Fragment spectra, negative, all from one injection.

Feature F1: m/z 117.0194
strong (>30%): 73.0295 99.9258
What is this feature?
Composition C4H5O4-; not identified further. The spectrum may be mixed. Retention 289 s. CE 30.

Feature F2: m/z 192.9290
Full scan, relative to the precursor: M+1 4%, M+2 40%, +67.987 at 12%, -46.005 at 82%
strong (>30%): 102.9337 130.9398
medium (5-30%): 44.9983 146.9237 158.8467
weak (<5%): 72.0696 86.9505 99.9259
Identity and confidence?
Likely inorganic or metal-containing ion. Estimated probability 0.80. Retention 289 s. CE 30.

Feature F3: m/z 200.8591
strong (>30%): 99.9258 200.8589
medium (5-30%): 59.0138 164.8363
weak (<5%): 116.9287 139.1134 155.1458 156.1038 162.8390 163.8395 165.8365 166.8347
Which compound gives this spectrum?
Likely inorganic or metal-containing ion. Estimated probability 0.80. Retention 289 s. CE 30.

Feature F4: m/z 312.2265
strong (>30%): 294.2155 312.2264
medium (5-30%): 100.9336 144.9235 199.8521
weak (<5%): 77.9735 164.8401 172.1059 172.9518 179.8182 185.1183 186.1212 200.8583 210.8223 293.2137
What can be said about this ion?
Composition C18H31O4-; not identified further. The selected precursor is its M+1 isotope peak. The spectrum may be mixed. Retention 289 s. CE 30.

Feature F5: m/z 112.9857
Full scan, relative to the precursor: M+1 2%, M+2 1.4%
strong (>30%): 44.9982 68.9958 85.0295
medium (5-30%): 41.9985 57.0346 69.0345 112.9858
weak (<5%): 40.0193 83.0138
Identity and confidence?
Composition C2F3O2-; not identified further. Retention 290 s. CE 30.

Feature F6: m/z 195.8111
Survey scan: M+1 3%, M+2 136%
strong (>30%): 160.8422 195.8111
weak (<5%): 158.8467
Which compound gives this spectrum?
Likely inorganic or metal-containing ion. Estimated probability 0.80. Retention 290 s. CE 30.

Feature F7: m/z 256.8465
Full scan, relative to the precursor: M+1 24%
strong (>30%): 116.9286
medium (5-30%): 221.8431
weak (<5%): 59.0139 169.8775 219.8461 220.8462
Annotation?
Likely inorganic or metal-containing ion. Estimated probability 0.80. Retention 290 s. CE 30.

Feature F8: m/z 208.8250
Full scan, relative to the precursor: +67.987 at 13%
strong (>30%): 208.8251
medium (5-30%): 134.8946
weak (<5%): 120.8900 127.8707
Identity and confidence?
Likely inorganic or metal-containing ion. This scan alone may not settle the call. Estimated probability 0.78. Retention 290 s. CE 30.

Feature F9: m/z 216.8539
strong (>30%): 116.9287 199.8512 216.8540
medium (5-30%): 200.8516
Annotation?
Likely inorganic or metal-containing ion. Estimated probability 0.80. Retention 290 s. CE 30.

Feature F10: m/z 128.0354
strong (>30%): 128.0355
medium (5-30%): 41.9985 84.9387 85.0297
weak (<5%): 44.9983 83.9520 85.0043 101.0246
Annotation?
Composition C5H6NO3-; not identified further. Retention 291 s. CE 30.

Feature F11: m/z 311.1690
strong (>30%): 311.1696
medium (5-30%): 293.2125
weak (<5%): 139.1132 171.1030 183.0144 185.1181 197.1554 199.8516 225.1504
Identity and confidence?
Small ions: 171.1030 C9H15O3-, 139.1132 C9H15O-. The spectrum may be mixed. Retention 291 s. CE 30.

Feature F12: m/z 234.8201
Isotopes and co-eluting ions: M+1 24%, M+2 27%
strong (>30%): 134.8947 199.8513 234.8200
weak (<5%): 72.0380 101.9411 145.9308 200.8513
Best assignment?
Likely inorganic or metal-containing ion. Estimated probability 0.80. Retention 291 s. CE 30.

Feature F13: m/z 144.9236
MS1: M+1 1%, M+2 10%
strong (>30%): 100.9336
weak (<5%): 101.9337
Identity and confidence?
Likely inorganic or metal-containing ion. This scan alone may not settle the call. Estimated probability 0.78. Retention 291 s. CE 30.

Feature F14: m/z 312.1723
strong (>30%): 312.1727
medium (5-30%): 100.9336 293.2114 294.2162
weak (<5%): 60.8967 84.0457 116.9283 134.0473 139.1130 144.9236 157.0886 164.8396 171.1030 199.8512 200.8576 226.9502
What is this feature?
Small ions: 139.1130 C9H15O-, 134.0473 C5H4N5-, 84.0457 C4H6NO-. The spectrum may be mixed. Retention 292 s. CE 30.

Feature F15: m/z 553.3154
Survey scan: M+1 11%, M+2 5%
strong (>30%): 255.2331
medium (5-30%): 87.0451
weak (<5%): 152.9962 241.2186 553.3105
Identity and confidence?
Best ion formula, uncertain: C26H50O10P-. Retention 292 s. CE 30.
Peak assignments: 87.0451 = C4H7O2- | 152.9962 = C3H6O5P- | 255.2331 = C16H31O2- | 553.3105 = C26H50O10P- (precursor)

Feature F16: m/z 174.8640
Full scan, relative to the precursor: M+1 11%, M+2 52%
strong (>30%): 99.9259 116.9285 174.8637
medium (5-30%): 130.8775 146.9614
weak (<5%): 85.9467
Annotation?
Likely inorganic or metal-containing ion. Estimated probability 0.80. Retention 292 s. CE 30.

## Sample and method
Sample origin: Lacticaseibacillus casei
Instrument: Thermo Orbitrap Exploris 120
Preparation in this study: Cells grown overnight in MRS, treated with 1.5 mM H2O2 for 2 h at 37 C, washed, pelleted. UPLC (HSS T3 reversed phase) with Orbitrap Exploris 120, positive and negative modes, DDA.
Material: bacterial cells
Treatment: hydrogen peroxide oxidative stress
Method: negative ion mode, reversed phase
Dose: 1.5 mM
Genotype: evolved strain
Time: 2 hours
Medium: MRS
Title: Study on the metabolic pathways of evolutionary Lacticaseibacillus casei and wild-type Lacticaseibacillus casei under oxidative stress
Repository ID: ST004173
